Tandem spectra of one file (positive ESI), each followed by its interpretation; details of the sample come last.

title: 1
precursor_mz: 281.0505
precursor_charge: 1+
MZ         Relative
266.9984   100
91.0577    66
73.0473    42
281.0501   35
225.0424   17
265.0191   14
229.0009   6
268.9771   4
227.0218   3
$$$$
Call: Reads as siloxane background ion. RT = 3 s

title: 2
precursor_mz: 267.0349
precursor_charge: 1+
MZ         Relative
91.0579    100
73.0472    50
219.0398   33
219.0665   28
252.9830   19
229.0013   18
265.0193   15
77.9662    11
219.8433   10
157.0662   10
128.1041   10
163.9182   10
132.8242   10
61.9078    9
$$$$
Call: Reads as metal adduct ion. RT = 10 s

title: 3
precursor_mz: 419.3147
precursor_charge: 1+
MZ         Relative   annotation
71.0860    100        C5H11+
149.0232   82         C8H5O3+
57.0705    55         C4H9+
85.1016    35         C6H13+
57.0673    8
258.0625   5
57.9581    5
148.0853   5
57.9831    4
$$$$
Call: Ion C26H43O4+, likely [M+H]+ of C26H42O4; structure open. Likely class: Benzene and substituted derivatives. RT = 4 s.
Possible structures for C26H42O4 [M+H]+ (probability): 0.30 Diisononyl phthalate, CC(C)CCCCCCOC(=O)c1ccccc1C(=O)OCCCCCCC(C)C; 0.05 Bis(3,5,5-trimethylhexyl) phthalate, CC(CCOC(=O)c1ccccc1C(=O)OCCC(C)CC(C)(C)C)CC(C)(C)C; 0.03 bis(2,4-dimethylheptyl) benzene-1,2-dicarboxylate, CCCC(C)CC(C)COC(=O)c1ccccc1C(=O)OCC(C)CC(C)CCC; 0.62 not listed

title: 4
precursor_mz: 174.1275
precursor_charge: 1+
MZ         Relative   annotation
174.1275   100        precursor
132.0806   21         C9H10N+
88.0219    15
118.0652   7          C8H8N+
159.1038   7          C11H13N+•
145.0884   5          C10H11N+•
158.0959   4          C11H12N+
167.0553   3
146.8352   2
$$$$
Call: [M+H]+ of C12H15N, probably 2,2,4-Trimethyl-1,2-dihydroquinoline, CC1=CC(C)(C)Nc2ccccc21. RT = 4 s.
Possible structures for C12H15N [M+H]+ (probability): 0.83 2,2,4-Trimethyl-1,2-dihydroquinoline, CC1=CC(C)(C)Nc2ccccc21; 0.17 not listed

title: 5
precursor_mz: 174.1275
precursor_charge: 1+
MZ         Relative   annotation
174.1275   100        precursor
132.0806   22         C9H10N+
88.0219    18
159.1044   10         C11H13N+•
118.0651   7          C8H8N+
145.0883   4          C10H11N+•
144.0806   3          C10H10N+
158.0963   3          C11H12N+
167.0554   3
157.1006   2          C12H13+
133.9482   2
$$$$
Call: [M+H]+ of C12H15N, probably 2,2,4-Trimethyl-1,2-dihydroquinoline, CC1=CC(C)(C)Nc2ccccc21. RT = 9 s.
Possible structures for C12H15N [M+H]+ (probability): 0.83 2,2,4-Trimethyl-1,2-dihydroquinoline, CC1=CC(C)(C)Nc2ccccc21; 0.17 not listed

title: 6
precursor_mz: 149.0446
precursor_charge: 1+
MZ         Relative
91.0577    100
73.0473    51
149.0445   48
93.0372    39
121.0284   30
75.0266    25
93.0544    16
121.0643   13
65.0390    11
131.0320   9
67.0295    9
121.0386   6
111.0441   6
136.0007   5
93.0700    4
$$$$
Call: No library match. No formula scored well. Low-mass fragments fit 111.0441 C6H7O2+, 93.0544 C3H9O3+, 67.0295 C3H3N2+. RT = 3 s

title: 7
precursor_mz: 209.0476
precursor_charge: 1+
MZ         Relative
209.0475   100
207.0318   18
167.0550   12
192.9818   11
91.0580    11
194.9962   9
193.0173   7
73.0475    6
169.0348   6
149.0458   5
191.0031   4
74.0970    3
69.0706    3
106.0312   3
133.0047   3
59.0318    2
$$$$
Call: Reads as siloxane background ion. RT = 3 s

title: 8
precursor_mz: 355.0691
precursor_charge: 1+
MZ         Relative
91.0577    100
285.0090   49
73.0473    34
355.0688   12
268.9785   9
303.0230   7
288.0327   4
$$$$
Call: Reads as siloxane background ion. RT = 10 s

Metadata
Organism: Streptomyces sp.
Mass spectrometer: Q Exactive HF
Study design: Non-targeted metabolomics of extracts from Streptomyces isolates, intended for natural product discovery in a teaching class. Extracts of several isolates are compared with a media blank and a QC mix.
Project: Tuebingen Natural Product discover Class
